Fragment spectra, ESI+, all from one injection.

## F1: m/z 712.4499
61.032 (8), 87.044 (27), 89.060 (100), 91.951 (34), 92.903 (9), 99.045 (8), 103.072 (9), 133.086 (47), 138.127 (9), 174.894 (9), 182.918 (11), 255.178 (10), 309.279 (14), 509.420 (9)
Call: Low-mass fragments fit 89.060 C4H9O2+, 87.044 C4H7O2+. Commonly read as 89.060 (polyethylene glycol unit), though other structures fit. Elutes at 2.5 min. Collision energy 27.5.

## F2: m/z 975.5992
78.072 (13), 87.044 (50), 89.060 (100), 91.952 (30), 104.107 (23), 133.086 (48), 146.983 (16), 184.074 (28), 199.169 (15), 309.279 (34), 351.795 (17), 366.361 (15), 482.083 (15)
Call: Low-mass fragments fit 104.107 C5H14NO+, 89.060 C4H9O2+, 87.044 C4H7O2+. Commonly read as 104.107 (choline), 89.060 (polyethylene glycol unit), though other structures fit. Elutes at 2.9 min. Collision energy 27.5.

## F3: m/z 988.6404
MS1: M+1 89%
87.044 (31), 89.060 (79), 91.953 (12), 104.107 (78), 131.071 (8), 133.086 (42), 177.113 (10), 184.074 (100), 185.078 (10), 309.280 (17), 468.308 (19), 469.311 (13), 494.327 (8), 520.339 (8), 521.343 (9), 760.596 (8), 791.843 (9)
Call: Ion formula probably C48H97N2O14P2+. The selected precursor is its M+1 isotope peak. Elutes at 2.6 min. Collision energy 27.5.

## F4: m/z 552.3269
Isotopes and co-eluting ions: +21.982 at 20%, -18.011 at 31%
87.063 (8), 91.954 (13), 104.107 (60, C5H14NO+), 184.074 (100, C5H15NO4P+)
Call: Ion formula probably C26H51NO9P+. Elutes at 1.7 min. Collision energy 27.5.

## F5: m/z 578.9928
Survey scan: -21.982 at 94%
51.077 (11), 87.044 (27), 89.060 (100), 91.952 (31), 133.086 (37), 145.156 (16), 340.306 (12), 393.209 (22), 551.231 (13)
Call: Low-mass fragments fit 89.060 C4H9O2+, 87.044 C4H7O2+. Commonly read as 89.060 (polyethylene glycol unit), though other structures fit. Elutes at 1.4 min. Collision energy 27.5.

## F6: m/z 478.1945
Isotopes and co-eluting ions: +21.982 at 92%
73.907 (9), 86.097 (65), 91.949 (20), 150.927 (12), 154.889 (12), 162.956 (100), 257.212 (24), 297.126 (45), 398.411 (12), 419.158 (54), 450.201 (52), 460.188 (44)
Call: Mass differences fit H2O to 460.188, CO to 450.201. Low-mass fragments fit 86.097 C5H12N+. Commonly read as 86.097 (leucine or isoleucine immonium), though other structures fit. Elutes at 1.6 min. Collision energy 27.5.

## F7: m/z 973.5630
86.097 (16, C5H12N+), 87.044 (11, C4H7O2+), 89.060 (33, C4H9O2+), 91.949 (15), 104.107 (100, C5H14NO+), 123.060 (4), 130.060 (5), 133.087 (14, C6H13O3+), 174.006 (4), 184.075 (15), 307.268 (5), 387.255 (6), 447.192 (40), 506.266 (28), 549.312 (5), 690.501 (6, C37H74NO6P2+), 764.486 (6)
Call: Ion formula probably C44H92KN2O14P2+. Another ion of the same compound would help confirm this. Elutes at 2.3 min. Collision energy 27.5.

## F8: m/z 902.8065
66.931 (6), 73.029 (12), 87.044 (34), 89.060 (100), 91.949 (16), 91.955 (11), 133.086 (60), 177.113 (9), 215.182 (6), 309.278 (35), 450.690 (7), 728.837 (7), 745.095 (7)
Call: Low-mass fragments fit 89.060 C4H9O2+, 87.044 C4H7O2+, 73.029 C3H5O2+. Commonly read as 89.060 (polyethylene glycol unit), though other structures fit. Elutes at 2.5 min. Collision energy 27.5.

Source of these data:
Organism: Mus musculus
Instrument: Thermo Q Exactive Orbitrap
Study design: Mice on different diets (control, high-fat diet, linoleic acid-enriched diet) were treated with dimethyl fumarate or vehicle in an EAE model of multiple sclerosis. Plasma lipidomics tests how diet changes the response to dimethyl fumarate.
This injection: medium: linoleic acid-enriched diet; material: blood plasma; treatment: vehicle; sample source: Plasma; chromatography: Reversed phase; Thermo Acclaim C30 (150 x 2.1mm,3um)
Dataset: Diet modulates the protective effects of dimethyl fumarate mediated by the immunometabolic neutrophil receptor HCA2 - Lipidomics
